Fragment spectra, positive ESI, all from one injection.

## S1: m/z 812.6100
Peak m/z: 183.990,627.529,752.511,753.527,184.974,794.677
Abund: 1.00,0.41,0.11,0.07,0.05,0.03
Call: Tentative composition C46H87NO8P+. This scan alone may not settle the call. Eluted at 2956 s.
Peaks: 627.529 = C41H71O4+; 183.990 = C7H5O4P+•

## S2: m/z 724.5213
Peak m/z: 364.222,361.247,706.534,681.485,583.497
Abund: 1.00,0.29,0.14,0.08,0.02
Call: Tentative composition C41H75NO7P+. This scan alone may not settle the call. Eluted at 2962 s.
Peaks: 364.222 = C17H35NO5P+; 361.247 = C19H38O4P+

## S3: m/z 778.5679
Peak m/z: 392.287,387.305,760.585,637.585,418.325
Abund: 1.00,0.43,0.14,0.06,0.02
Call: Tentative composition C45H81NO7P+. This scan alone may not settle the call. Eluted at 2971 s.

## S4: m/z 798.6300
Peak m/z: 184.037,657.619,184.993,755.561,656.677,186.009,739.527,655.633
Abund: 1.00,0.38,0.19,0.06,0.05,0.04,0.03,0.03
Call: Tentative composition C46H89NO7P+. This scan alone may not settle the call. Eluted at 2980 s.

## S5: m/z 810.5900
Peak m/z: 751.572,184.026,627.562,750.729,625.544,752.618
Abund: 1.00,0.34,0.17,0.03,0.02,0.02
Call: Tentative composition C46H85NO8P+. This scan alone may not settle the call. Much of the strong signal is not assigned to this ion. Eluted at 2984 s.

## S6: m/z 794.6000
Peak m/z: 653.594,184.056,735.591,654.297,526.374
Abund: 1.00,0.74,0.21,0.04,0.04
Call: Tentative composition C46H85NO7P+. This scan alone may not settle the call. Eluted at 2985 s.
Peaks: 653.594 = C41H82O3P+

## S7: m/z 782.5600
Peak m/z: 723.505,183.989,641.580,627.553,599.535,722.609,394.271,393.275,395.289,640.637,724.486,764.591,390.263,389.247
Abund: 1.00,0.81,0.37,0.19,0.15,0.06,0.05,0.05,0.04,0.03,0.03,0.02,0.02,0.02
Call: Tentative composition C42H82NNaO8P+. This scan alone may not settle the call. Eluted at 2986 s.

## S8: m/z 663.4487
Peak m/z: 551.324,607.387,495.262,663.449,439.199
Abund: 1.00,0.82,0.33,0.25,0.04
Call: Tentatively Tris(2,4-di-tert-butylphenyl)phosphate, CC(C)(C)c1ccc(OP(=O)(Oc2ccc(C(C)(C)C)cc2C(C)(C)C)Oc2ccc(C(C)(C)C)cc2C(C)(C)C)c(C(C)(C)C)c1 (C42H63O4P, [M+H]+). Eluted at 3001 s.
Peaks: 663.449 = precursor; 607.387 = C38H56O4P+ (loss of C4H8); 551.324 = C34H48O4P+; 495.262 = C30H40O4P+; 439.199 = C26H32O4P+
Structure candidates for C42H63O4P [M+H]+, most likely first: 50% Tris(2,4-di-tert-butylphenyl)phosphate, CC(C)(C)c1ccc(OP(=O)(Oc2ccc(C(C)(C)C)cc2C(C)(C)C)Oc2ccc(C(C)(C)C)cc2C(C)(C)C)c(C(C)(C)C)c1; 50% other

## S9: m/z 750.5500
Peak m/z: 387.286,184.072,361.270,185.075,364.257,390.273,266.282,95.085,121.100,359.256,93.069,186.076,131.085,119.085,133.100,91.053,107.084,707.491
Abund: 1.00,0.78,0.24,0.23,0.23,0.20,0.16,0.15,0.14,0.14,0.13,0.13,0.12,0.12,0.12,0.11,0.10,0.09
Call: Small ions: 133.100 C10H13+, 131.085 C10H11+, 121.100 C9H13+, 119.085 C9H11+, 107.084 C8H11+, 95.085 C7H11+, 93.069 C7H9+, 91.053 C7H7+. Eluted at 3003 s.

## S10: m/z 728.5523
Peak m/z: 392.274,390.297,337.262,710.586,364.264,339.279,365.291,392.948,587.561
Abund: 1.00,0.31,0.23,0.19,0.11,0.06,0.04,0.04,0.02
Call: Tentative composition C41H79NO7P+. Eluted at 3019 s.

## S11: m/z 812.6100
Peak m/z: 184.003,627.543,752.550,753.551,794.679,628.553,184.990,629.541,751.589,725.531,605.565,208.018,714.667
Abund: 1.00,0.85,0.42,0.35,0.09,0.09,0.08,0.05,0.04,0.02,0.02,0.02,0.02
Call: Tentative composition C46H87NO8P+. This scan alone may not settle the call. Eluted at 3021 s.

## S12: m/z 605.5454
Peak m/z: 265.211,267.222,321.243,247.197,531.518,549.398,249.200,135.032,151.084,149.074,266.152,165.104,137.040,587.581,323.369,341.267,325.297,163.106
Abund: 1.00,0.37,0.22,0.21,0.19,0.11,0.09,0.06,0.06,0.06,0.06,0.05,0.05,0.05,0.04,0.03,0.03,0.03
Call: The ion is C39H73O4+. This scan alone may not settle the call. Eluted at 3025 s.

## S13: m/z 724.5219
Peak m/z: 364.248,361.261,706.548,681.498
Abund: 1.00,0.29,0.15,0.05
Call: The ion is C41H75NO7P+. Class: Glycerophospholipids. This scan alone may not settle the call. Eluted at 3027 s.

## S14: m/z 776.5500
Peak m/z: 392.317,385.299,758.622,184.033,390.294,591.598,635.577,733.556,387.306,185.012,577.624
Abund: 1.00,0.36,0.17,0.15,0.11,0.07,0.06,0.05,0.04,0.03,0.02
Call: The ion is C45H79NO7P+. This scan alone may not settle the call. Eluted at 3028 s.

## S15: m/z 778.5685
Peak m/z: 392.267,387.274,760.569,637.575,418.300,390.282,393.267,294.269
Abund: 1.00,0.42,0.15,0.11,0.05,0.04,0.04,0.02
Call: The ion is C45H81NO7P+. This scan alone may not settle the call. Eluted at 3037 s.
Peaks: 387.274 = C24H37NO3+•

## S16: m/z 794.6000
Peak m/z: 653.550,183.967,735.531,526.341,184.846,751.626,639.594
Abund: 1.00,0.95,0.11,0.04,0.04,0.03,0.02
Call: Tentative composition C46H85NO7P+. This scan alone may not settle the call. Eluted at 3048 s.

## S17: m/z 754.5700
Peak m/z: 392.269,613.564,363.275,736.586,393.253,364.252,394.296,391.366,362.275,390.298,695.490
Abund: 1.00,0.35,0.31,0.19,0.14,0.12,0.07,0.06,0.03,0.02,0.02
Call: Tentative composition C43H81NO7P+. This scan alone may not settle the call. Eluted at 3051 s.
Peaks: 613.564 = C38H78O3P+; 363.275 = C22H37NO3+•

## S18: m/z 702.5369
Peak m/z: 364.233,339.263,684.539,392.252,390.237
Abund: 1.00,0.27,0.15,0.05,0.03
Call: Tentative composition C39H77NO7P+. This scan alone may not settle the call. Eluted at 3068 s.

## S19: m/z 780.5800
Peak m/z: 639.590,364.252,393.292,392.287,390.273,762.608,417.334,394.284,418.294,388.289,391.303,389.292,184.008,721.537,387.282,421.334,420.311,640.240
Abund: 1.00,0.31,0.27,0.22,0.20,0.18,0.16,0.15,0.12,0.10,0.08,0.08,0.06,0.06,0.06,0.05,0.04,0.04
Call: Tentative composition C45H83NO7P+. This scan alone may not settle the call. Eluted at 3070 s.
Peaks: 417.334 = C27H45O3+; 392.287 = C24H40O4+•; 390.273 = C20H41NO4P+

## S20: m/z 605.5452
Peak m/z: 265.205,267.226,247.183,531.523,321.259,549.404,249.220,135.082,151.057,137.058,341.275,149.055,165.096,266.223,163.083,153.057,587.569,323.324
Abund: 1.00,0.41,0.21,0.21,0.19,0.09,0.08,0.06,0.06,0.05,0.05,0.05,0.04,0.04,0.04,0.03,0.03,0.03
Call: Tentative composition C39H73O4+. This scan alone may not settle the call. Eluted at 3088 s.

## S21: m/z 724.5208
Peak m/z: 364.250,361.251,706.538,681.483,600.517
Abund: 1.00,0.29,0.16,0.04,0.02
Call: The ion is C41H75NO7P+. This scan alone may not settle the call. Eluted at 3089 s.
Peaks: 681.483 = C39H70O7P+ (loss of C2H5N); 361.251 = C26H33O+

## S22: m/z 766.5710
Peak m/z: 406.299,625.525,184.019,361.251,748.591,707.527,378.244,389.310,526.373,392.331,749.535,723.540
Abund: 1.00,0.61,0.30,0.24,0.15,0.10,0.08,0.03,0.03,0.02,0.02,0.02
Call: Tentative composition C44H81NO7P+. This scan alone may not settle the call. Eluted at 3096 s.

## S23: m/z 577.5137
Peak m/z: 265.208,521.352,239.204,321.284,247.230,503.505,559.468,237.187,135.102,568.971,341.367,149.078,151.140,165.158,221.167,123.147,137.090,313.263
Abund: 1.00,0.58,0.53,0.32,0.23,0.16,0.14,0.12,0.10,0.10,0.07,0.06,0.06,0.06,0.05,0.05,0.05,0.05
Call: The ion is C37H69O4+. This scan alone may not settle the call. Eluted at 3098 s.

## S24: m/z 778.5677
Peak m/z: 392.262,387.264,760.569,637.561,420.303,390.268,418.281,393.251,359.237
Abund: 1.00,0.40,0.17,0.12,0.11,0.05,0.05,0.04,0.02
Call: The ion is C45H81NO7P+. This scan alone may not settle the call. Eluted at 3100 s.

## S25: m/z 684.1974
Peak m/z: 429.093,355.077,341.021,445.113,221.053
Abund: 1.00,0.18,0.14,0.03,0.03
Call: Likely siloxane background ion. This scan alone may not settle the call. Eluted at 3101 s.

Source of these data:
Organism or sample type: Homo sapiens
MS platform: LTQ Orbitrap Velos
Preparation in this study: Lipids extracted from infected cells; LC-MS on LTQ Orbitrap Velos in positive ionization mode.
Run details: method: lipidomics, positive ionization, LTQ Orbitrap Velos; treatment: mock infection; time: 12 h post-infection; dose: MOI 5; strain: 2B4; material: cells
Dataset: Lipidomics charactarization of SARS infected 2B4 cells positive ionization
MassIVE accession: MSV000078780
